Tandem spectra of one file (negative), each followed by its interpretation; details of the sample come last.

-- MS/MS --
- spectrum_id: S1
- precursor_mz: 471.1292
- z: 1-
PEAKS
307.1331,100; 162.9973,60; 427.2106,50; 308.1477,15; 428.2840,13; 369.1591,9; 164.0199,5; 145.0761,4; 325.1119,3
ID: The ion is C24H23O10-. A better scan would help confirm this. Much of the strong signal is not assigned to this ion. RT 54.3 min. CE 35.

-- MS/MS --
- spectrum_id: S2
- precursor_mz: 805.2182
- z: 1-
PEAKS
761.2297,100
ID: Best ion formula, uncertain: C37H41O20-. Estimated probability 0.72. RT 54.3 min. CE 35.
Fragment ions: 761.2297 = C36H41O18-

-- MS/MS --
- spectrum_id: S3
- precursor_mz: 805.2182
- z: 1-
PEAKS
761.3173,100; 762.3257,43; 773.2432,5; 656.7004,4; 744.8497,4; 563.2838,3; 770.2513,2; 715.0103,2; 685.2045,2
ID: Best ion formula, uncertain: C37H41O20-. A better scan would help confirm this. Much of the strong signal is not assigned to this ion. RT 54.3 min. CE 35.

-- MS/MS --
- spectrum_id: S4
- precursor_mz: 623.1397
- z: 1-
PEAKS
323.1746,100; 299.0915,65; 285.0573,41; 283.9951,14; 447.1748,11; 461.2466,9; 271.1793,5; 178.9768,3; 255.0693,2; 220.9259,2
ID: The ion is C31H27O14-. A better scan would help confirm this. RT 54.4 min. CE 35.

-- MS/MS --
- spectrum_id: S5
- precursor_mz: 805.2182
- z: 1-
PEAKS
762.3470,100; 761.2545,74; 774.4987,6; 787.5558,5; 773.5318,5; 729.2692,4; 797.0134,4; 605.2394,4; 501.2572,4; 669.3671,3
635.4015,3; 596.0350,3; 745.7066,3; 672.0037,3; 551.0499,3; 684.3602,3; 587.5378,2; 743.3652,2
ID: Best ion formula, uncertain: C37H41O20-. A better scan would help confirm this. Much of the strong signal is not assigned to this ion. RT 54.4 min. CE 35.

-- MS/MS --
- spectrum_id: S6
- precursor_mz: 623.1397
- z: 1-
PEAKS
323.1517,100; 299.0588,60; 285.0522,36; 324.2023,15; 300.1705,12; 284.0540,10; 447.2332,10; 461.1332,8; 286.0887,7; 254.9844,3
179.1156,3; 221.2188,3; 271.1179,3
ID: The ion is C31H27O14-. A better scan would help confirm this. RT 54.4 min. CE 35.

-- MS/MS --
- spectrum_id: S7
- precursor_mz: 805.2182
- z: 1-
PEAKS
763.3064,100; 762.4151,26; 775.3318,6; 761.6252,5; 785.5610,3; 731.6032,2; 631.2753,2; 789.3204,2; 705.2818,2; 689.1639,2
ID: Best ion formula, uncertain: C37H41O20-. A better scan would help confirm this. Much of the strong signal is not assigned to this ion. RT 54.4 min. CE 35.

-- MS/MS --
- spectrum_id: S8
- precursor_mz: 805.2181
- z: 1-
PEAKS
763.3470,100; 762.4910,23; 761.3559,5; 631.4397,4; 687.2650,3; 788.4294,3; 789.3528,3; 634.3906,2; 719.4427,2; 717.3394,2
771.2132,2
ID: Best ion formula, uncertain: C37H41O20-. A better scan would help confirm this. Much of the strong signal is not assigned to this ion. RT 54.4 min. CE 35.

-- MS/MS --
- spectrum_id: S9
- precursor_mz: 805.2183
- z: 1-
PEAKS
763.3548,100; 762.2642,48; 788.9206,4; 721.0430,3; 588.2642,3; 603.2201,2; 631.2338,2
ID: Best ion formula, uncertain: C37H41O20-. A better scan would help confirm this. Much of the strong signal is not assigned to this ion. RT 54.4 min. CE 35.

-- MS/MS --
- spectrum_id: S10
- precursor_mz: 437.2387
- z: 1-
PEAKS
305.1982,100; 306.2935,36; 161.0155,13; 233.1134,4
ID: Best ion formula, uncertain: C20H37O10-. A better scan would help confirm this. Estimated probability 0.88. RT 54.7 min. CE 35.
Fragment ions: 305.1982 = C15H29O6-

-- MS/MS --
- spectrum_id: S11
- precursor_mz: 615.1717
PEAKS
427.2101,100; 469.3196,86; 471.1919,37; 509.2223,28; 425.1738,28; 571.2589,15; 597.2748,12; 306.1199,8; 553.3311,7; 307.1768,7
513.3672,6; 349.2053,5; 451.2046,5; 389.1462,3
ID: The ion is C30H31O14-. A better scan would help confirm this. Much of the strong signal is not assigned to this ion. RT 54.8 min. CE 35.

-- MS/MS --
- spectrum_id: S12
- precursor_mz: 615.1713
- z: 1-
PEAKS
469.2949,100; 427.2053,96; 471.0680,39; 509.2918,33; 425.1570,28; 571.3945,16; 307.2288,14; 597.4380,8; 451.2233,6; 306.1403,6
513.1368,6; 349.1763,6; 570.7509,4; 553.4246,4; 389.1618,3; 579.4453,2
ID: The ion is C30H31O14-. A better scan would help confirm this. Much of the strong signal is not assigned to this ion. RT 54.9 min. CE 35.

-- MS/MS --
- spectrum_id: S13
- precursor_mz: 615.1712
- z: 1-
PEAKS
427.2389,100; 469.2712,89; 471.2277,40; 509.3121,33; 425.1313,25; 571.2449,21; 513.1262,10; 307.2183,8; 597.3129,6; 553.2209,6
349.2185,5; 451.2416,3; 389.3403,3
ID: The ion is C30H31O14-. A better scan would help confirm this. Much of the strong signal is not assigned to this ion. RT 54.9 min. CE 35.

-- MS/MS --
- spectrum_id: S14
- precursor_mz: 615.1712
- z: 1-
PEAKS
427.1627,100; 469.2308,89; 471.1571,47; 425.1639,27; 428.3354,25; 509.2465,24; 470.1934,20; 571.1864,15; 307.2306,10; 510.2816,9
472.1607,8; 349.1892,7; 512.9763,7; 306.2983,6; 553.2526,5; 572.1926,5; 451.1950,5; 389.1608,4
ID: The ion is C30H31O14-. A better scan would help confirm this. Much of the strong signal is not assigned to this ion. RT 54.9 min. CE 35.

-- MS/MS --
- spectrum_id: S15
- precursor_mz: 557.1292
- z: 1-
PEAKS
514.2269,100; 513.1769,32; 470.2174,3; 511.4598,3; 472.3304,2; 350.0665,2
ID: Best ion formula, uncertain: C27H25O13-. A better scan would help confirm this. Much of the strong signal is not assigned to this ion. RT 55.0 min. CE 35.

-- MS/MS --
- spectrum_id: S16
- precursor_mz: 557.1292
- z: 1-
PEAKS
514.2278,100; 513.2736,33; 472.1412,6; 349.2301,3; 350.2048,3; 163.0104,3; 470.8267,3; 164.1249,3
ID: Best ion formula, uncertain: C27H25O13-. A better scan would help confirm this. Much of the strong signal is not assigned to this ion. RT 55.0 min. CE 35.

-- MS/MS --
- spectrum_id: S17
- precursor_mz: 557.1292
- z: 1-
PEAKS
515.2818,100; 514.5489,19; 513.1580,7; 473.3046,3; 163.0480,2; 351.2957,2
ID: Best ion formula, uncertain: C27H25O13-. A better scan would help confirm this. Much of the strong signal is not assigned to this ion. RT 55.0 min. CE 35.

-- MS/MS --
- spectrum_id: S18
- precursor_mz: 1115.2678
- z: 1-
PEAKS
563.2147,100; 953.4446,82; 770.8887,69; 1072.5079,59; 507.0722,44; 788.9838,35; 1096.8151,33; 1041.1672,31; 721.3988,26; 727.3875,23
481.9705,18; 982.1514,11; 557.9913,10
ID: Best ion formula, uncertain: C54H51O26-. This ion alone may not settle the call. Much of the strong signal is not assigned to this ion. RT 55.0 min. CE 35.

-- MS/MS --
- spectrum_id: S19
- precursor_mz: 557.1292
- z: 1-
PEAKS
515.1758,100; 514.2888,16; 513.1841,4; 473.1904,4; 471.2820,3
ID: Best ion formula, uncertain: C27H25O13-. A better scan would help confirm this. Much of the strong signal is not assigned to this ion. RT 55.0 min. CE 35.

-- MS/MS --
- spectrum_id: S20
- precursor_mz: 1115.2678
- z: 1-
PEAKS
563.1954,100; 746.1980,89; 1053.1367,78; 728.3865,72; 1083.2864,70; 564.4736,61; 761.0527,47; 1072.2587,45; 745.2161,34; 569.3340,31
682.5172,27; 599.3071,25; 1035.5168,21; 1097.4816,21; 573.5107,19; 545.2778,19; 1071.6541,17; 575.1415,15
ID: Best ion formula, uncertain: C54H51O26-. This ion alone may not settle the call. Much of the strong signal is not assigned to this ion. RT 55.1 min. CE 35.

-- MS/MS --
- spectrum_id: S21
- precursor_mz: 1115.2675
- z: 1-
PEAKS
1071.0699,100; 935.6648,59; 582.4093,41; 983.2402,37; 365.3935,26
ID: Best ion formula, uncertain: C54H51O26-. Much of the strong signal is not assigned to this ion. RT 55.1 min. CE 35.

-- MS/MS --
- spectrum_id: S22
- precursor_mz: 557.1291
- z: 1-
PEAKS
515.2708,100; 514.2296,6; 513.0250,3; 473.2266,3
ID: Best ion formula, uncertain: C27H25O13-. A better scan would help confirm this. Much of the strong signal is not assigned to this ion. RT 55.1 min. CE 35.

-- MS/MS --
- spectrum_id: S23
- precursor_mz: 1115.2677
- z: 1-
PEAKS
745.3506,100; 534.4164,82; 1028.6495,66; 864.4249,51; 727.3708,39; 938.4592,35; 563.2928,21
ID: Best ion formula, uncertain: C54H51O26-. This ion alone may not settle the call. Much of the strong signal is not assigned to this ion. RT 55.1 min. CE 35.

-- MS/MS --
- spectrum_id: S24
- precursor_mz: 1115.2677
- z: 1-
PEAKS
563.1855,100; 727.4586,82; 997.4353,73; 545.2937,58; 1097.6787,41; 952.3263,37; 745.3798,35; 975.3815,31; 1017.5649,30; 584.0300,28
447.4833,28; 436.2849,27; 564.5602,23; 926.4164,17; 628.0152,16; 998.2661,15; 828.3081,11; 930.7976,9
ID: Best ion formula, uncertain: C54H51O26-. This ion alone may not settle the call. Much of the strong signal is not assigned to this ion. RT 55.1 min. CE 35.

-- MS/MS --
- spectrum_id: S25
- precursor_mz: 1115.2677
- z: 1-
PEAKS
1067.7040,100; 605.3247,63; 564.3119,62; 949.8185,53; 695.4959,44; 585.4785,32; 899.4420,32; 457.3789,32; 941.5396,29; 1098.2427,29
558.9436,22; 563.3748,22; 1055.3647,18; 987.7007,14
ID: Best ion formula, uncertain: C54H51O26-. This ion alone may not settle the call. Much of the strong signal is not assigned to this ion. RT 55.1 min. CE 35.

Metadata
Listed for the study as a whole: Petroselinum crispum, blank sample
Instrument: LTQ-FT (Thermo Fisher Scientific)
This injection: cultivar: Paramount; organism: Petroselinum crispum; tissue: shoot; treatment: cultivation shelf grown
Data set: LC-MS analysis of parsley
